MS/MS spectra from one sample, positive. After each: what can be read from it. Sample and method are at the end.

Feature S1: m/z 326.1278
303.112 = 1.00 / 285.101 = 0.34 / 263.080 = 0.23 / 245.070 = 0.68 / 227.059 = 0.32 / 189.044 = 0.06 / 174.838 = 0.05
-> Reads as metal adduct ion. (p = 0.50). Retention 3.3 min.

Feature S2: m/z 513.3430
513.343 = 0.72 C28H49O8+ precursor / 427.269 = 0.41 C23H39O7+ / 257.175 = 0.68 C14H25O4+ / 239.165 = 0.29 C14H23O3+ / 189.112 = 1.00 C9H17O4+ / 171.102 = 0.27 C9H15O3+ / 153.091 = 0.30 C9H13O2+ / 125.096 = 0.82 C8H13O+ / 97.101 = 0.63 C7H13+ / 69.070 = 0.91 C5H9+
-> Tentative composition C28H49O8+. (p = 0.74). Retention 5.4 min.

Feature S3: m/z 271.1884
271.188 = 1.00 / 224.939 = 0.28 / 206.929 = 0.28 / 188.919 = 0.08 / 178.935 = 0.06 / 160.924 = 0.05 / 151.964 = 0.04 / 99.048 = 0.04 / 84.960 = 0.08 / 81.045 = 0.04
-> Reads as inorganic or metal-containing ion. (p = 0.80). Retention 4.0 min.

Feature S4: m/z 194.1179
194.118 = 1.00 C11H16NO2+ precursor / 135.044 = 0.49 C8H7O2+ / 107.049 = 0.02 C7H7O+ / 58.066 = 0.15 C3H8N+
-> Tentatively (4-carboxyphenyl)methyl-trimethylazanium, C[N+](C)(C)Cc1ccc(C(=O)O)cc1 (C11H16NO2, [M]+). (p = 0.58). Retention 3.5 min.
Candidates for C11H16NO2 [M]+, with the chance of each: 58% (4-carboxyphenyl)methyl-trimethylazanium, C[N+](C)(C)Cc1ccc(C(=O)O)cc1 | 6% (3-carboxyphenyl)methyl-trimethylazanium, C[N+](C)(C)Cc1cccc(C(=O)O)c1 | 36% other

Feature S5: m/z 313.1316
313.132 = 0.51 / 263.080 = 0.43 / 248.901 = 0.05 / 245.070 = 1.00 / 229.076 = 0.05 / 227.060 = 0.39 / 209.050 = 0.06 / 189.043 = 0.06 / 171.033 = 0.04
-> Reads as metal adduct ion. (p = 0.77). Retention 3.8 min.

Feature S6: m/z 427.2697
427.271 = 0.53 C23H39O7+ precursor / 257.174 = 0.19 C14H25O4+ / 189.112 = 1.00 C9H17O4+ / 171.102 = 0.14 C9H15O3+ / 153.091 = 0.15 C9H13O2+ / 125.096 = 0.89 C8H13O+ / 107.085 = 0.22 C8H11+ / 97.101 = 0.78 C7H13+ / 83.086 = 0.20 C6H11+ / 69.070 = 0.45 C5H9+
-> Tentative composition C23H39O7+. (p = 0.51). Retention 4.9 min.

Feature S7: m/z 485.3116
485.311 = 0.58 C26H45O8+ precursor / 257.175 = 0.39 C14H25O4+ / 229.144 = 0.37 C12H21O4+ / 189.112 = 0.61 C9H17O4+ / 171.101 = 0.22 C9H15O3+ / 153.092 = 0.26 C9H13O2+ / 125.096 = 1.00 C8H13O+ / 107.086 = 0.18 C8H11+ / 97.101 = 0.50 C7H13+ / 69.070 = 0.46 C5H9+
-> Tentative composition C26H45O8+. (p = 0.69). Retention 5.1 min.

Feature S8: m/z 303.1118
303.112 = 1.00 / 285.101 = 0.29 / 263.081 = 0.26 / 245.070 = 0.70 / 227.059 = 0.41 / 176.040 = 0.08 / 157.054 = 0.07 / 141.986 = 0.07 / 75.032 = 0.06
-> Reads as metal adduct ion. (p = 0.60). Retention 3.3 min.

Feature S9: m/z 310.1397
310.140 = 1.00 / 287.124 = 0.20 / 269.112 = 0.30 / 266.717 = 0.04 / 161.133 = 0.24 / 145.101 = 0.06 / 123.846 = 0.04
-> No annotation. Retention 4.8 min.

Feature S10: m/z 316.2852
316.285 = 1.00 C18H38NO3+ precursor / 256.264 = 0.56 C16H34NO+ / 225.087 = 0.06 / 102.091 = 0.06 C5H12NO+ / 88.076 = 0.07 C4H10NO+ / 87.044 = 0.93 C4H7O2+ / 70.066 = 0.06 C4H8N+
-> Tentatively 2-[dodecyl(2-hydroxyethyl)amino]ethyl acetate, CCCCCCCCCCCCN(CCO)CCOC(C)=O or a related isomer (C18H37NO3, [M+H]+). (p = 0.59). Retention 4.5 min.
Candidates for C18H37NO3 [M+H]+, with the chance of each: 59% 2-[dodecyl(2-hydroxyethyl)amino]ethyl acetate, CCCCCCCCCCCCN(CCO)CCOC(C)=O | 41% other

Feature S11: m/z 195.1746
195.174 = 0.57 C13H23O+ precursor / 148.977 = 0.09 / 139.112 = 1.00 C9H15O+ / 136.048 = 0.06 / 130.977 = 0.13 / 130.967 = 0.05 / 112.967 = 0.18 / 84.960 = 0.09 / 71.940 = 0.06 / 57.070 = 0.31 C4H9+
-> Ion C13H23O+, likely [M+H]+ of C13H22O; structure open. (p = 0.82). Retention 5.2 min.

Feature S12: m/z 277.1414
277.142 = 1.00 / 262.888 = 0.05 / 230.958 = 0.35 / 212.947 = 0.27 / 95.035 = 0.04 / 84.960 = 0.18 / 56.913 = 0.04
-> Ion formula C14H22NaO4+; adduct and structure open. This ion alone may not settle the call. Retention 4.1 min.

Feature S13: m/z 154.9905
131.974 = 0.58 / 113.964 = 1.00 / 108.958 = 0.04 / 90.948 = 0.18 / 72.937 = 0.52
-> Reads as inorganic or metal-containing ion. (p = 0.80). Retention 3.0 min.

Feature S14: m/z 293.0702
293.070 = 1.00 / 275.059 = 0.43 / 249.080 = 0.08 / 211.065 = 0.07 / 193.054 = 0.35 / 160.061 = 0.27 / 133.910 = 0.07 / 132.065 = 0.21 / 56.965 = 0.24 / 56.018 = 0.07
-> Tentative composition C12H13N4O3S+. This ion alone may not settle the call. Retention 3.4 min.

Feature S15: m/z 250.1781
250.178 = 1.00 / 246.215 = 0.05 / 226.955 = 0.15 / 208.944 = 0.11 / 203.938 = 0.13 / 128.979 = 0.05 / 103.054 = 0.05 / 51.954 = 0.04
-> Reads as inorganic or metal-containing ion. This scan alone may not settle the call. (p = 0.78). Retention 4.0 min.

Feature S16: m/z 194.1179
194.118 = 1.00 C11H16NO2+ precursor / 135.044 = 0.46 C8H7O2+ / 124.087 = 0.02 / 111.969 = 0.04 / 107.050 = 0.02 C7H7O+ / 58.066 = 0.16 C3H8N+
-> Tentatively (4-carboxyphenyl)methyl-trimethylazanium, C[N+](C)(C)Cc1ccc(C(=O)O)cc1 (C11H16NO2, [M]+). (p = 0.58). Retention 5.2 min.
Candidates for C11H16NO2 [M]+, with the chance of each: 58% (4-carboxyphenyl)methyl-trimethylazanium, C[N+](C)(C)Cc1ccc(C(=O)O)cc1 | 6% (3-carboxyphenyl)methyl-trimethylazanium, C[N+](C)(C)Cc1cccc(C(=O)O)c1 | 36% other

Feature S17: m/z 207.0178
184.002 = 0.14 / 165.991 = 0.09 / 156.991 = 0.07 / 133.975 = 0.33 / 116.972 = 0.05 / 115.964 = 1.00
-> Reads as inorganic or metal-containing ion. This scan alone may not settle the call. (p = 0.78). Retention 4.7 min.

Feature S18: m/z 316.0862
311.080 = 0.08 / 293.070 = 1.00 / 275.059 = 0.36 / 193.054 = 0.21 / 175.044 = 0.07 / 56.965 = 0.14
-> Likely calcium adduct ion: CaC15H18NO4+. (p = 0.67). Retention 3.4 min.

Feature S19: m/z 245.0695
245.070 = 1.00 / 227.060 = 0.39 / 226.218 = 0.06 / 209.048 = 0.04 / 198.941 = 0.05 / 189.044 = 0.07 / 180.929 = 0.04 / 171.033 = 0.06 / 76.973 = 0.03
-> Reads as metal adduct ion. (p = 0.92). Retention 3.8 min.

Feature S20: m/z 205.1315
205.132 = 1.00 C10H18N2NaO+ precursor / 178.121 = 0.64 C9H17NNaO+ / 125.854 = 0.06 / 115.950 = 0.07 / 98.906 = 0.06 / 84.960 = 0.18 / 68.091 = 0.05
-> Tentative composition C10H18N2NaO+. This scan alone may not settle the call. (p = 0.77). Retention 3.1 min.

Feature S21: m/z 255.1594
255.159 = 0.09 C14H23O4+ precursor / 232.928 = 0.08 / 195.138 = 1.00 C12H19O2+ / 167.143 = 0.08 C11H19O+ / 151.148 = 0.09 C11H19+ / 149.133 = 0.13 C11H17+ / 139.075 = 0.10 C8H11O2+ / 137.096 = 0.07 C9H13O+ / 109.101 = 0.16 C8H13+ / 57.070 = 0.12 C4H9+
-> Ion C14H23O4+, likely [M+H]+ of C14H22O4; structure open. (p = 0.89). Retention 4.1 min.

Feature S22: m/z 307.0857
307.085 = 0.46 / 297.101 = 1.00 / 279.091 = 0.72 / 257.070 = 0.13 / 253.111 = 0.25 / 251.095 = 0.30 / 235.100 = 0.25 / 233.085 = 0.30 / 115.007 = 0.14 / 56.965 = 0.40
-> Likely calcium adduct ion: CaC14H19O5+. (p = 0.90). Retention 3.3 min.

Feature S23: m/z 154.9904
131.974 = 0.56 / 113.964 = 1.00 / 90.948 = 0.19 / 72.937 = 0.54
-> Reads as inorganic or metal-containing ion. (p = 0.80). Retention 4.7 min.

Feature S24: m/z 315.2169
315.217 = 1.00 C17H31O5+ precursor / 257.175 = 0.24 C14H25O4+ / 229.144 = 0.59 C12H21O4+ / 211.133 = 0.16 C12H19O3+ / 189.112 = 0.88 C9H17O4+ / 125.096 = 0.89 C8H13O+ / 97.101 = 0.64 C7H13+ / 83.086 = 0.15 C6H11+ / 69.070 = 0.56 C5H9+ / 55.055 = 0.16 C4H7+
-> Tentative composition C17H31O5+. (p = 0.59). Retention 4.1 min.

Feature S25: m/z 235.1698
235.170 = 1.00 C15H23O2+ precursor / 179.107 = 0.23 C11H15O2+ (*c1cc(C=O)cc(C(C)(C)C)c1O) / 110.772 = 0.02 / 104.185 = 0.02 / 65.437 = 0.02 / 58.549 = 0.02 / 57.070 = 0.13 C4H9+ (*C(C)(C)C) / 56.248 = 0.02 / 54.865 = 0.02 / 52.438 = 0.02
-> [M+H]+ of C15H22O2, probably 3,5-Ditert-butyl-4-hydroxybenzaldehyde, CC(C)(C)c1cc(C=O)cc(C(C)(C)C)c1O. (p = 0.75). Retention 5.3 min.
Candidates for C15H22O2 [M+H]+, with the chance of each: 75% 3,5-Ditert-butyl-4-hydroxybenzaldehyde, CC(C)(C)c1cc(C=O)cc(C(C)(C)C)c1O | 18% 3,5-Di-tert-butylsalicylaldehyde, CC(C)(C)c1cc(C=O)c(O)c(C(C)(C)C)c1 | 7% other

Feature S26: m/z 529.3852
529.386 = 0.45 C28H53N2O7+ precursor / 482.386 = 0.13 / 342.264 = 0.19 C19H36NO4+ / 199.156 = 0.05 / 140.143 = 0.63 C9H18N+ / 123.117 = 0.31 C9H15+ / 84.081 = 0.06 C5H10N+ / 83.086 = 0.21 C6H11+ / 81.070 = 0.09 C6H9+ / 58.066 = 1.00 C3H8N+
-> Ion C28H53N2O7+, likely [M+H]+ of C28H52N2O7; structure open. (p = 0.86). Retention 4.3 min.

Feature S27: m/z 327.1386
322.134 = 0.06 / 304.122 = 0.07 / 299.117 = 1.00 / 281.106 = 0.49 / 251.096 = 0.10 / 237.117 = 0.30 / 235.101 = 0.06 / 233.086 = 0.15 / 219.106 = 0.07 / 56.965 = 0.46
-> Likely calcium adduct ion: CaC17H23N2O2+. (p = 0.66). Retention 4.8 min.

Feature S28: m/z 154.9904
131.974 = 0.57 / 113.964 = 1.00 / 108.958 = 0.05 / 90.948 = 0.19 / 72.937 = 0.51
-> Reads as inorganic or metal-containing ion. (p = 0.80). Retention 3.6 min.

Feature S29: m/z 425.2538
255.159 = 0.32 C14H23O4+ / 239.164 = 0.28 C14H23O3+ / 189.112 = 0.25 C9H17O4+ / 187.097 = 0.34 C9H15O4+ / 153.091 = 0.28 C9H13O2+ / 141.091 = 0.25 C8H13O2+ / 125.096 = 0.24 C8H13O+ / 123.080 = 1.00 C8H11O+ / 95.086 = 0.24 C7H11+ / 69.070 = 0.28 C5H9+
-> Tentative composition C23H37O7+. (p = 0.53). Retention 4.2 min.

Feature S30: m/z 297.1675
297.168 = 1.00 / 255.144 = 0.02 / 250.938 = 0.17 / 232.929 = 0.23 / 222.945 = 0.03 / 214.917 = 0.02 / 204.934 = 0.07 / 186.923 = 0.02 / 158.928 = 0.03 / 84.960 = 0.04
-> Reads as inorganic or metal-containing ion. (p = 0.80). Retention 3.8 min.

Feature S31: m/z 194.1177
194.118 = 1.00 C11H16NO2+ precursor / 135.044 = 0.54 C8H7O2+ / 58.066 = 0.18 C3H8N+
-> Tentatively (4-carboxyphenyl)methyl-trimethylazanium, C[N+](C)(C)Cc1ccc(C(=O)O)cc1 (C11H16NO2, [M]+). (p = 0.58). Retention 4.2 min.
Candidates for C11H16NO2 [M]+, with the chance of each: 58% (4-carboxyphenyl)methyl-trimethylazanium, C[N+](C)(C)Cc1ccc(C(=O)O)cc1 | 6% (3-carboxyphenyl)methyl-trimethylazanium, C[N+](C)(C)Cc1cccc(C(=O)O)c1 | 36% other

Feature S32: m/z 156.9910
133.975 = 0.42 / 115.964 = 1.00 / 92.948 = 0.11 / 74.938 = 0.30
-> Reads as inorganic or metal-containing ion. (p = 0.80). Retention 5.2 min.

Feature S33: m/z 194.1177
194.118 = 1.00 C11H16NO2+ precursor / 189.007 = 0.02 / 135.044 = 0.49 C8H7O2+ / 107.049 = 0.03 C7H7O+ / 58.066 = 0.17 C3H8N+
-> Tentatively (4-carboxyphenyl)methyl-trimethylazanium, C[N+](C)(C)Cc1ccc(C(=O)O)cc1 (C11H16NO2, [M]+). (p = 0.58). Retention 2.7 min.
Candidates for C11H16NO2 [M]+, with the chance of each: 58% (4-carboxyphenyl)methyl-trimethylazanium, C[N+](C)(C)Cc1ccc(C(=O)O)cc1 | 6% (3-carboxyphenyl)methyl-trimethylazanium, C[N+](C)(C)Cc1cccc(C(=O)O)c1 | 36% other

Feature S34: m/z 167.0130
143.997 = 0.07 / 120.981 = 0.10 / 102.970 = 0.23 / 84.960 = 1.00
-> Reads as inorganic or metal-containing ion. (p = 0.80). Retention 4.0 min.

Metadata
Organism or sample type: Homo sapiens
Mass spectrometer: Q Exactive
Time: 14 days before diet
Clinical group: rheumatoid arthritis
Material: blood serum
Treatment: Rox diet
Project: Pilot Data - Human Rheumatoid arthritis
Repository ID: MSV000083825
